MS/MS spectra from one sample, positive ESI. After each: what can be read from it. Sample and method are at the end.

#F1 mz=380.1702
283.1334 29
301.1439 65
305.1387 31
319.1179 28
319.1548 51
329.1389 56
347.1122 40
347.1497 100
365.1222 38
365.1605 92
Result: Formula candidates: C19H26NO7+, score 0.76. Top candidate: [M+NH4]+ of C19H22O7. Assuming C19H26NO7+: fragment formulas: 319.1548 C18H23O5+, 319.1179 C17H19O6+, 305.1387 C17H21O5+, 301.1439 C18H21O4+, 283.1334 C18H19O3+. Neutral losses: C2H5NO2 to 305.1387. Elutes at 5.1 min.

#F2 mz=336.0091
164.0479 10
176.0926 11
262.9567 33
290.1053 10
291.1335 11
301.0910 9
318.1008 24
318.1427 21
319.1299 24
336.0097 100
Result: No annotation. Elutes at 2.0 min.

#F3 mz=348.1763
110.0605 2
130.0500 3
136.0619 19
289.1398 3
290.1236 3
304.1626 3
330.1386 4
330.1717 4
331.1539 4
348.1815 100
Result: Fragments with one fitting formula: 136.0619 C5H6N5+, 130.0500 C5H8NO3+, 110.0605 C6H8NO+. Commonly read as 136.0619 (protonated adenine), though other structures fit. Elutes at 0.6 min.

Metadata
Source given for the study: environmental samples
Mass spectrometer: Q Exactive
Preparation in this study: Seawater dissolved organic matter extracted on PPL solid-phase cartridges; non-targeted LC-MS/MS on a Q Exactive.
Extract: PPL solid-phase extraction
Setting: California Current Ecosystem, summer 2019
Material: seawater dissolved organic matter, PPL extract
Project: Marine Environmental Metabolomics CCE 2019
